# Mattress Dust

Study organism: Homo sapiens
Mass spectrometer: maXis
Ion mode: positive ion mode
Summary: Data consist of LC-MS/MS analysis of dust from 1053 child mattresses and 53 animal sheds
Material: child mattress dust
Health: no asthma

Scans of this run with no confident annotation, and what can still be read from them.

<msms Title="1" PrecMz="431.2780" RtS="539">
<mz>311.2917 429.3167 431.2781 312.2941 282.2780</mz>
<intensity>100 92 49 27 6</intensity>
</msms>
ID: The ion is C26H39O5+. A better scan would help confirm this.

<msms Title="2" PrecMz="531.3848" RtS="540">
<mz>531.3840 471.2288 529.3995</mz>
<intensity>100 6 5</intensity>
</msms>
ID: The ion is C27H56NaO8+. This ion alone may not settle the call.

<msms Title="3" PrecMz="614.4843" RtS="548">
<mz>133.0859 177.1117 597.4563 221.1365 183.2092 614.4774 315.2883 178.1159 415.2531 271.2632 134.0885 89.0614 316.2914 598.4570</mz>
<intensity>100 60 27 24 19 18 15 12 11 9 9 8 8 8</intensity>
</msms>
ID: [M+NH4]+ of C31H64O10; a weak lead is CCCCCCCCCCCCCOCCOCCOCCOCCOCCOCCOCCOCCOCCO or something close to it. Likely class: Organooxygen compounds. Estimated probability 0.51.
Candidates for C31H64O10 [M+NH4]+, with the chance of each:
- CCCCCCCCCCCCCOCCOCCOCCOCCOCCOCCOCCOCCOCCO 0.37
- CC(C)CCCCCCCCCCOCCOCCOCCOCCOCCOCCOCCOCCOCCO 0.06
- CCCCCCCCCCC(C)COCCOCCOCCOCCOCCOCCOCCOCCOCCO 0.04
- something else 0.53

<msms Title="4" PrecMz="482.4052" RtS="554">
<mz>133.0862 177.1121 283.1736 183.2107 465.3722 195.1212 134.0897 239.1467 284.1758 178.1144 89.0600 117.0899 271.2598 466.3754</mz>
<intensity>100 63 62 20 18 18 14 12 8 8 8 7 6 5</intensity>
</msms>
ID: C25H56NO7+; most likely C25H52O7 as [M+NH4]+. No structure assigned. Likely class: Organooxygen compounds. Estimated probability 0.88.
Candidates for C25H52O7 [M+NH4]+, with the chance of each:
- CCCCCCCCCCCCCOCCOCCOCCOCCOCCOCCO 0.24
- CCCCCCCCCCCC(C)OCCOCCOCCOCCOCCOCCO (in silico) 0.08
- something else 0.68

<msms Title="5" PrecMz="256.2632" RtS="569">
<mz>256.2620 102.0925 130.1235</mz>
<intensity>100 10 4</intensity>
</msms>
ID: C16H34NO+; most likely C16H33NO as [M+H]+. No structure assigned. A better scan would help confirm this. Estimated probability 0.73.
Candidates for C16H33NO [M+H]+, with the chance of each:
- N-(7-methyloctyl)heptanamide, CCCCCCC(=O)NCCCCCCC(C)C 0.30
- N-(9-methyldecyl)pentanamide, CCCCC(=O)NCCCCCCCCC(C)C 0.16
- N-undecylpentanamide, CCCCCCCCCCCNC(=O)CCCC 0.12
- N-nonylheptanamide, CCCCCCCCCNC(=O)CCCCCC 0.08
- amylamine-C11:0, CCCCCCCCCCC(=O)NCCCCC 0.03
- something else 0.31

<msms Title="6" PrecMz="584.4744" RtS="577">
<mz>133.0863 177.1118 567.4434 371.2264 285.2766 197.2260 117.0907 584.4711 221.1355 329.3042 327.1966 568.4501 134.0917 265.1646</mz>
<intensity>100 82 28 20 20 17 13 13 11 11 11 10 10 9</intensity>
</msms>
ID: [M+NH4]+ of C30H62O9; a weak lead is CCCCCCCCCCCCCCOCCOCCOCCOCCOCCOCCOCCOCCO or something close to it. Likely class: Organooxygen compounds. Estimated probability 0.52.
Candidates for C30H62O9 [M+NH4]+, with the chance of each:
- CCCCCCCCCCCCCCOCCOCCOCCOCCOCCOCCOCCOCCO 0.52
- something else 0.48

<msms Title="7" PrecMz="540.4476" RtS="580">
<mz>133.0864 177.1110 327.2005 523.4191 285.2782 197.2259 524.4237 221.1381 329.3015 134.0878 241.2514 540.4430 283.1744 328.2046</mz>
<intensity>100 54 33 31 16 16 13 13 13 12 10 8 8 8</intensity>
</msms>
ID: C28H62NO8+; most likely C28H58O8 as [M+NH4]+. No structure assigned. Likely class: Organooxygen compounds. A better scan would help confirm this. Estimated probability 0.83.
Candidates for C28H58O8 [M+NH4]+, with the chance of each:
- CCCCCCCCCCCCCCOCCOCCOCCOCCOCCOCCOCCO 0.36
- something else 0.64

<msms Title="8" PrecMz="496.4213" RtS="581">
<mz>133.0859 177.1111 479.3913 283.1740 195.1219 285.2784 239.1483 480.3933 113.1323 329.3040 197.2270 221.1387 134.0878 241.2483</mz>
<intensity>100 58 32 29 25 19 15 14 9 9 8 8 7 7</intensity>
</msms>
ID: C26H58NO7+; most likely C26H54O7 as [M+NH4]+. No structure assigned. Likely class: Organooxygen compounds. A better scan would help confirm this. Estimated probability 0.89.
Candidates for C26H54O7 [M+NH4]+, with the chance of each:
- 3,6,9,12,15,18-Hexaoxadotriacontan-1-ol, CCCCCCCCCCCCCCOCCOCCOCCOCCOCCOCCO 0.35
- CCCCCCCCCCCCC(C)OCCOCCOCCOCCOCCOCCO (in silico) 0.06
- something else 0.59

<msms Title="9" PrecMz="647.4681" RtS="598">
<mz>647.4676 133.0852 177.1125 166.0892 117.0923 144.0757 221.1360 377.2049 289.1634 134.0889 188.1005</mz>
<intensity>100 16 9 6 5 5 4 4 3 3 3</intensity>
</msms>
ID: C33H68NaO10+; most likely C33H68O10 as [M+Na]+. No structure assigned. Estimated probability 0.73.
Candidates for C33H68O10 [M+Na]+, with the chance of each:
- CCCCCCCCCCCCCCCOCCOCCOCCOCCOCCOCCOCCOCCOCCO 0.39
- CCCCCCCCCCCCCOCCOCCOCCOCCOCCOCCOCCOCCOCCOCC 0.12
- CCCCCCCCCCCCOCC(C)OCC(C)OCC(C)OCCOCCOCCOCCOCCOCCO 0.05
- something else 0.44

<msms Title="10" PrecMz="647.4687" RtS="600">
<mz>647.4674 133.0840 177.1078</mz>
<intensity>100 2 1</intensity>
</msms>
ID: C33H68NaO10+; most likely C33H68O10 as [M+Na]+. No structure assigned. A better scan would help confirm this. Estimated probability 0.72.
Candidates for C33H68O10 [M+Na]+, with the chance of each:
- CCCCCCCCCCCCCCCOCCOCCOCCOCCOCCOCCOCCOCCOCCO 0.17
- CCCCCCCCCCCCOCC(C)OCC(C)OCC(C)OCCOCCOCCOCCOCCOCCO 0.07
- CCCCCCCCCCCCCOCCOCCOCCOCCOCCOCCOCCOCCOCCOCC 0.06
- something else 0.70

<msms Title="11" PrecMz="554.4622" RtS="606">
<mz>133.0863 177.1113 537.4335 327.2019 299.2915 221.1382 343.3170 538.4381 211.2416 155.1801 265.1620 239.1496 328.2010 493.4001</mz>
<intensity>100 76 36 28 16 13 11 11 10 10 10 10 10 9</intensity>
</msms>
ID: [M+NH4]+ of C29H60O8; a weak lead is CCCCCCCCCCCCCCCOCCOCCOCCOCCOCCOCCOCCO or something close to it. Likely class: Organooxygen compounds. Estimated probability 0.54.
Candidates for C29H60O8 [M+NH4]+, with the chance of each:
- CCCCCCCCCCCCCCCOCCOCCOCCOCCOCCOCCOCCO 0.54
- something else 0.46

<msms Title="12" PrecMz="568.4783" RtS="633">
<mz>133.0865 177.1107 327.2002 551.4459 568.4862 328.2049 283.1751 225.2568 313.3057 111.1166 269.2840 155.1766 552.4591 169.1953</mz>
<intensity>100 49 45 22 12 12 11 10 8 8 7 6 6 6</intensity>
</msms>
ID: [M+NH4]+ of C30H62O8; a weak lead is CCCCCCCCCCCCCCCCOCCOCCOCCOCCOCCOCCOCCO or something close to it. Likely class: Organooxygen compounds. Estimated probability 0.60.
Candidates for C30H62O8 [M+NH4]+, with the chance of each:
- CCCCCCCCCCCCCCCCOCCOCCOCCOCCOCCOCCOCCO 0.60
- something else 0.40

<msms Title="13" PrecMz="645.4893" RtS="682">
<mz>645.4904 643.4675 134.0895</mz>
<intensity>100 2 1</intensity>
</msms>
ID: Best ion formula, uncertain: C34H70NaO9+. This ion alone may not settle the call.

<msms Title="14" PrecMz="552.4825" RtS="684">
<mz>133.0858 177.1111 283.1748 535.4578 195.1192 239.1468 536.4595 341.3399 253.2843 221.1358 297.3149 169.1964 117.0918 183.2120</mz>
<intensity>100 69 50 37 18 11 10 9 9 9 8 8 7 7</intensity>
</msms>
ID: [M+NH4]+ of C30H62O7; a weak lead is CCCCCCCCCCCCCCCCCCOCCOCCOCCOCCOCCOCCO or something close to it. Likely class: Organooxygen compounds. Estimated probability 0.51.
Candidates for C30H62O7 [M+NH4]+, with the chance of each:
- CCCCCCCCCCCCCCCCCCOCCOCCOCCOCCOCCOCCO 0.41
- something else 0.59

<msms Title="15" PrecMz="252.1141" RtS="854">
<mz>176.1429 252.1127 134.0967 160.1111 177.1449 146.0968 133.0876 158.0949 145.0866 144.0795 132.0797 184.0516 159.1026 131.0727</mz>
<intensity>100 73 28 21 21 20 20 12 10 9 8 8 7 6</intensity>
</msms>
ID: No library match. Tentative formulas, best first: C14H19ClNO+ (score 0.41, explains 87%).

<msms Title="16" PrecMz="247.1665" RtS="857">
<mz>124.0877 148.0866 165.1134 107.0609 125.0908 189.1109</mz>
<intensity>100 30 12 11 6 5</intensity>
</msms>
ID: Best ion formula, uncertain: C12H19N6+. Estimated probability 0.74.
